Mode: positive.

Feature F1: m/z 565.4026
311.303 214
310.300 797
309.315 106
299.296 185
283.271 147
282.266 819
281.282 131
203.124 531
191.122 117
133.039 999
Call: Formula: undetermined. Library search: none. Retention 7.1 min.

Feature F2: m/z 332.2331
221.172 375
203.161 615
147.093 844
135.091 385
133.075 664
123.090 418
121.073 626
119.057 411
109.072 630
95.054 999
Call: By mass alone: 135.091 C8H11N2+. Formula: undetermined. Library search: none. Retention 3.5 min.

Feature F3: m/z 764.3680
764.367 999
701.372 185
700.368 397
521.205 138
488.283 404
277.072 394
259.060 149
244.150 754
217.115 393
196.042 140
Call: Formula: undetermined. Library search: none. Retention 2.4 min.

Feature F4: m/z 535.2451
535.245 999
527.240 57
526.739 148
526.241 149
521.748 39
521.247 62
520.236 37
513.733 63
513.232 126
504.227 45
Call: Formula: undetermined. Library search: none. Retention 4.1 min.

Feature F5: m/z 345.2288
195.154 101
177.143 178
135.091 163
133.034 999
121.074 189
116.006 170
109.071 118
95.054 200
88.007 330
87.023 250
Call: By mass alone: 135.091 C8H11N2+. Formula: undetermined. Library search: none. Retention 3.6 min.

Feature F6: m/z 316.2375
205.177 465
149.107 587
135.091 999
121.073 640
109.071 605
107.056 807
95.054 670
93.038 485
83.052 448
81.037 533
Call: By mass alone: 149.107 C9H13N2+. Formula: undetermined. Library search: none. Retention 4.5 min.

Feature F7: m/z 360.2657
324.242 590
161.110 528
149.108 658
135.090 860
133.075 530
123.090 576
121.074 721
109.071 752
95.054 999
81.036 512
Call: By mass alone: 149.108 C9H13N2+. Formula: undetermined. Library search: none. Retention 3.9 min.

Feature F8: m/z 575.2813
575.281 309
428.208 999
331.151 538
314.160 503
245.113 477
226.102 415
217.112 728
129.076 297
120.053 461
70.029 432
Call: By mass alone: 70.029 C3H4NO+. Formula: undetermined. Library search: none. Retention 2.5 min.

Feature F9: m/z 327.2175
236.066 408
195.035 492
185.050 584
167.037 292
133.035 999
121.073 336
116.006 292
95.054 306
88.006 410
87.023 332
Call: Formula: undetermined. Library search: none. Retention 3.6 min.

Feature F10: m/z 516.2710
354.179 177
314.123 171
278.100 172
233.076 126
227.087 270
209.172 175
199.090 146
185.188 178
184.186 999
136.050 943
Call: Formula: undetermined. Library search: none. Retention 4.1 min.

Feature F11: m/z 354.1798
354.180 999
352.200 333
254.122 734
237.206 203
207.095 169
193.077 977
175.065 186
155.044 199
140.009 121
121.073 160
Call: Formula: undetermined. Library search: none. Retention 4.1 min.

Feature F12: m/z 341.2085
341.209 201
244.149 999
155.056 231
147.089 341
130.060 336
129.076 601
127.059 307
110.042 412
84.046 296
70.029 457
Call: Formula: undetermined. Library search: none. Retention 0.5 min.

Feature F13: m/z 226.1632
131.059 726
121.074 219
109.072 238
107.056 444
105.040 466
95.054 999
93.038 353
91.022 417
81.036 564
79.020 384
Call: Formula: undetermined. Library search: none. Retention 6.2 min.

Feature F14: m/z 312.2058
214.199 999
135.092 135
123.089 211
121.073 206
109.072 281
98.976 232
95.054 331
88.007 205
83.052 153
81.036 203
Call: By mass alone: 135.092 C8H11N2+. Formula: undetermined. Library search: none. Retention 4.6 min.

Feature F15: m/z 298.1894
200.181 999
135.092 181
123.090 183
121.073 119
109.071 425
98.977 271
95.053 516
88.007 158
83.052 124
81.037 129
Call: By mass alone: 135.092 C8H11N2+. Formula: undetermined. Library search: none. Retention 4.3 min.

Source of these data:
Source given for the study: Skin microbe isolates
Mass spectrometer: impact HD
Study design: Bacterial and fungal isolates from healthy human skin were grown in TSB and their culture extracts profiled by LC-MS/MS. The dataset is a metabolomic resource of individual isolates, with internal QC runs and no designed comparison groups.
Sample metadata: material: culture extract of skin isolate; extract: SPE HLB, 100% MeOH elution; setting: human skin isolate; medium: TSB
Project: Human Skin Microbiome Isolates
